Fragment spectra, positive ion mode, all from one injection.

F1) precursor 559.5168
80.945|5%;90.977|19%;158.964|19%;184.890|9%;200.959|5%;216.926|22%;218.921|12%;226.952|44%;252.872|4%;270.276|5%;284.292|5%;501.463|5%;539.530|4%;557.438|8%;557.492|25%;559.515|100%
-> Likely inorganic or metal-containing ion. Eluted at 10.1 min.

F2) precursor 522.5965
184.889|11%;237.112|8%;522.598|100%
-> Best ion formula, uncertain: C36H76N+. A better scan would help confirm this. Eluted at 8.9 min.

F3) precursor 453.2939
95.087|15% C7H11+;107.086|7% C8H11+;109.103|11%;119.087|6%;121.101|10% C9H13+;123.118|13% C9H15+;128.033|12% C3H7NNaO3+;133.100|10%;135.120|7%;159.117|7% C12H15+;161.134|10% C12H17+;163.149|10% C12H19+;177.166|10% C13H21+;189.165|8% C14H21+;201.166|7%;219.176|9% C15H23O+;227.177|8%;245.190|8%;366.263|24% C19H37NNaO4+ loss of C3H5NO2;367.266|12%;435.290|9%;453.294|100% C22H42N2NaO6+ precursor
-> Likely formula C22H42N2O6 ([M+Na]+, ion C22H42N2NaO6+). Class: Carboxylic acids and derivatives. A better scan would help confirm this. Eluted at 6.5 min.
Candidates for C22H42N2O6 [M+Na]+, with the chance of each: 23% N-3-hydroxy-13-methyl-hexadecanoyl glycyl-serine, CC(C)CCCCCCCCCCCC(O)CC(=O)NCC(=O)NC(CO)C(=O)O; 5% CCCCCCCCCCCCCCC(O)CC(=O)NCC(=O)NC(CO)C(=O)O (in silico); 3% CCCC(C)CCCCCCCCCC(O)CC(=O)NCC(=O)NC(CO)C(=O)O; 69% something else

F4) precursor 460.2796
120.968|6% C2H2O4P+;146.000|7%;176.993|34% C3H7NaO5P+;337.271|6% C19H38NaO3+;399.222|5%;417.238|100% C19H39NaO6P+ loss of C2H5N;418.240|24%;419.246|9%;460.279|5% C21H44NNaO6P+ precursor
-> A weak lead: LPE O-16:1, C21H44NO6P, [M+Na]+. Eluted at 6.6 min.

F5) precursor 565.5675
158.963|4%;281.296|16% C18H37N2+;282.281|100% C18H36NO+;283.282|25%;299.307|25% C18H39N2O+;300.311|5%;309.327|18% C20H41N2+;310.312|92% C20H40NO+;311.315|28%;312.319|5%;327.336|22%;328.339|9%;565.569|8% C36H73N2O2+ precursor
-> Best ion formula, uncertain: C36H73N2O2+. This spectrum alone may not be enough to confirm it. Eluted at 9.6 min.
Candidates for C36H72N2O2 [M+H]+, with the chance of each: 11% N-[2-(hexadecanoylamino)ethyl]octadecanamide, CCCCCCCCCCCCCCCCCC(=O)NCCNC(=O)CCCCCCCCCCCCCCC; 5% CCCCCCCCCCCCCCCC(=O)NCCN(CC)C(=O)CCCCCCCCCCCCCCC (in silico); 84% something else

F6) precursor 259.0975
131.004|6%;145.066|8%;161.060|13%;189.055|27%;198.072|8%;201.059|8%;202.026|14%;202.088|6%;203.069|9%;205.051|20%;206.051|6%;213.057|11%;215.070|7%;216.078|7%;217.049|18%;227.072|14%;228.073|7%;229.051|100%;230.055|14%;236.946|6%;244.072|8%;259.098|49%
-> Losses from the precursor: CH4O to 227.072, C2H6O to 213.057. Candidate ion formulas, none certain: C15H15O4+ 0.51. If right, neutral C15H14O4, [M+H]+. If C15H15O4+: assigned ions: 229.051 C13H9O4+, 227.072 C14H11O3+, 205.051 C11H9O4+, 189.055 C11H9O3+, 161.060 C10H9O2+, 145.066 C10H9O+. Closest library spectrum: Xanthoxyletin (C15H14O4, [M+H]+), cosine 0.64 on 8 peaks; too weak to name it. Eluted at 2.8 min.

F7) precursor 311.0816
92.050|20% C6H6N+ (*c1ccc(N)cc1);108.045|39% C6H6NO+;141.055|5% C7H9O3+;154.062|12% C6H8N3O2+ (*Nc1cc(OC)nc(OC)n1);155.070|7%;156.012|31% C6H6NO2S+ (*S(=O)(=O)c1ccc(N)cc1);156.077|100% C6H10N3O2+ (*Nc1cc(OC)nc(OC)n1);157.081|7%;173.060|8%;218.024|10% C6H8N3O4S+ (*S(=O)(=O)Nc1cc(OC)nc(OC)n1);230.081|5%;245.104|10% C12H13N4O2+ loss of H2O2S;311.081|14% C12H15N4O4S+ precursor
-> Likely Sulfadimethoxine, COc1cc(NS(=O)(=O)c2ccc(N)cc2)nc(OC)n1 (C12H14N4O4S, [M+H]+). Eluted at 3.9 min.
Candidates for C12H14N4O4S [M+H]+, with the chance of each: 79% Sulfadimethoxine, COc1cc(NS(=O)(=O)c2ccc(N)cc2)nc(OC)n1; 9% sulphamoprine, COc1cc(OC)nc(NS(=O)(=O)c2ccc(N)cc2)n1; 5% Sulfadoxine, COc1ncnc(NS(=O)(=O)c2ccc(N)cc2)c1OC; 7% something else

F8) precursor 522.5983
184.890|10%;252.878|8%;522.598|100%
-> Best ion formula, uncertain: C36H76N+. A better scan would help confirm this. Eluted at 9.0 min.

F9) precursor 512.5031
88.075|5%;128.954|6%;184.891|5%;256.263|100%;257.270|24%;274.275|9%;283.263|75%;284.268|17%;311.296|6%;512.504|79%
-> Composition C32H66NO3+; not identified further. A better scan would help confirm this. Eluted at 8.9 min.

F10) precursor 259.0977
84.046|7%;149.060|6% C9H9O2+;157.067|5%;161.059|12%;177.055|6% C10H9O3+ loss of C5H6O;187.040|8% C11H7O3+ loss of C4H8O;189.057|25% C11H9O3+ loss of C4H6O;189.085|5%;199.076|9% C13H11O2+ loss of C2H4O2;201.054|13%;202.027|14% C11H6O4+•;203.038|8%;205.050|24% C11H9O4+ loss of C4H6;213.052|6%;217.049|14%;217.083|9%;227.070|19% C14H11O3+ loss of CH4O;229.052|100% C13H9O4+ loss of C2H6;230.055|18%;243.068|7% C14H11O4+ loss of CH4;244.074|12% C14H12O4+•;259.096|69% C15H15O4+ precursor
-> Likely formula C15H14O4 ([M+H]+, ion C15H15O4+). Class: Coumarins and derivatives. Eluted at 1.1 min.
Candidates for C15H14O4 [M+H]+, with the chance of each: 24% Xanthoxyletin, COc1c2c(cc3oc(=O)ccc13)OC(C)(C)C=C2; 7% 5-Methoxyseselin, COc1cc2c(c3oc(=O)ccc13)C=CC(C)(C)O2; 69% something else

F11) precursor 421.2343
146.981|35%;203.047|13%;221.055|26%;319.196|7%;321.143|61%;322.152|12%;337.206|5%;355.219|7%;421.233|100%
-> Composition C18H39NaO7P+; not identified further. A better scan would help confirm this. Eluted at 6.7 min.

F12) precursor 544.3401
86.097|7% C5H12N+;104.108|38% C5H14NO+;125.001|5% C2H6O4P+;146.983|6%;184.074|100% C5H15NO4P+;185.078|4%;337.273|6% C21H37O3+;483.250|41%;484.254|12%;542.320|7%;544.341|13% C28H51NO7P+ precursor
-> Likely the lipid LPC 20:4 (C28H50NO7P, [M+H]+). Eluted at 6.3 min.

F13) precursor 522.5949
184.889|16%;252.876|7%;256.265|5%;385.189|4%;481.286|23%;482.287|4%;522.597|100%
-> Best ion formula, uncertain: C36H76N+. A better scan would help confirm this. Eluted at 9.2 min.

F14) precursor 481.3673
95.086|8% C7H11+;107.088|6%;109.103|8%;121.101|10% C9H13+;135.117|9% C10H15+;149.134|13% C11H17+;161.133|14% C12H17+;163.149|14% C12H19+;175.149|11% C13H19+;189.167|11%;201.165|6% C15H21+;203.180|14% C15H23+;215.179|10%;217.195|10%;219.175|8% C15H23O+;221.194|10%;229.195|11%;423.368|11%;424.367|10%;441.375|10%;442.376|9%;481.367|100% C30H50NaO3+ precursor
-> Likely formula C30H50O3 ([M+Na]+, ion C30H50NaO3+). A better scan would help confirm this. Eluted at 7.3 min.

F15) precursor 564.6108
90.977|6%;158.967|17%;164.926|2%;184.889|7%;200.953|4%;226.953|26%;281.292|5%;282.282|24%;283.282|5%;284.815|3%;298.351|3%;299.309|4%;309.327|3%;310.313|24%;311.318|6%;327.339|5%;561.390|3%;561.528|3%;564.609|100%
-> Best ion formula, uncertain: C38H78NO+. Eluted at 9.9 min.

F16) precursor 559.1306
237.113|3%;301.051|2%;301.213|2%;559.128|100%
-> Likely siloxane background ion. A better scan would help confirm this. Eluted at 8.3 min.

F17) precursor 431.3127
90.979|4%;95.087|6%;98.108|4%;106.050|40% C3H8NO3+;109.101|5% C8H13+;116.035|13% C4H6NO3+;121.103|6% C9H13+;145.062|100% C5H9N2O3+;158.963|4%;163.072|9% C5H11N2O4+;210.185|5%;233.227|25% C17H29+;251.236|22%;252.242|6%;280.265|40% C18H34NO+;281.270|6%;298.278|6%;308.257|5%;326.266|11%;395.286|5%;413.299|8%
-> Tentatively N-3-hydroxy-13-methyl-hexadecanoyl glycyl-serine, CC(C)CCCCCCCCCCCC(O)CC(=O)NCC(=O)NC(CO)C(=O)O or a related isomer (C22H42N2O6, [M+H]+). Class: Carboxylic acids and derivatives. Eluted at 6.5 min.
Candidates for C22H42N2O6 [M+H]+, with the chance of each: 64% N-3-hydroxy-13-methyl-hexadecanoyl glycyl-serine, CC(C)CCCCCCCCCCCC(O)CC(=O)NCC(=O)NC(CO)C(=O)O; 4% CCCCCCCCCCCCCCC(O)CC(=O)NCC(=O)NC(CO)C(=O)O (in silico); 32% something else

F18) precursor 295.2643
83.049|2% C5H7O+;95.085|2% C7H11+;111.044|7% C6H7O2+;113.058|5%;123.083|2%;123.119|3%;137.097|3% C9H13O+;141.094|2%;175.041|2%;253.222|2%;279.234|12% C18H31O2+ loss of CH4;280.236|2%;295.265|100% C19H35O2+ precursor
-> Best ion formula, uncertain: C19H35O2+. A better scan would help confirm this. Eluted at 7.5 min.

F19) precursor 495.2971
98.097|2% C6H12N+;100.078|4%;112.114|8% C7H14N+;129.140|5%;155.118|14% C8H15N2O+;213.092|3% C14H13O2+;225.091|10% C15H13O2+;229.203|4% C11H25N4O+;253.087|4% C16H13O3+;271.097|4% C16H15O4+;324.159|3%;350.175|7%;368.185|3% C20H24N4O3+•;421.211|12%;422.214|4%;452.255|9% C26H34N3O4+ loss of C2H5N;453.257|3%;466.270|29% C27H36N3O4+ loss of CH3N;467.274|9%;478.270|15% C28H36N3O4+ loss of NH3;479.275|6%;495.297|100% C28H39N4O4+ precursor
-> Likely formula C28H38N4O4 ([M+H]+, ion C28H39N4O4+). Eluted at 2.8 min.
Candidates for C28H38N4O4 [M+H]+, with the chance of each: 17% O=C1CC2NCCCNCCCCN(CCCN1)C(=O)CCc1ccc(O)c(c1)Oc1ccc2cc1 (in silico); 83% something else

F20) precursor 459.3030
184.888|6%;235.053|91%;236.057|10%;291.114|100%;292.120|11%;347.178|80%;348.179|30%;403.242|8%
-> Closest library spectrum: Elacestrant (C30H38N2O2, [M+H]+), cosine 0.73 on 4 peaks; too weak to name it. Eluted at 9.1 min.

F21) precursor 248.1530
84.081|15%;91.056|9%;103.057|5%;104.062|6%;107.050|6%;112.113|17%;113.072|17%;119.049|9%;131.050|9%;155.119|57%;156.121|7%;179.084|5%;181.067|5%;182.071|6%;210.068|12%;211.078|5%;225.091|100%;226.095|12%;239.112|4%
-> Small ions: 113.072 C5H9N2O+, 112.113 C7H14N+, 84.081 C5H10N+. Eluted at 2.8 min.

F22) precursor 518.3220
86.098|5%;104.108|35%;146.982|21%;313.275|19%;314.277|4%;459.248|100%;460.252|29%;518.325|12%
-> Composition C24H50NNaO7P+; not identified further. Eluted at 6.5 min.

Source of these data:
Species: Mus musculus
Mass spectrometer: maXis
This injection: treatment: Salmonella infection; health: unhealthy (Salmonella infected); sex: female; material: feces; extract: 50% methanol; method: C18 reverse phase, positive ESI, Bruker maXis Impact; time: day 15
Study: SEED - Mouse Fecal Samples
Repository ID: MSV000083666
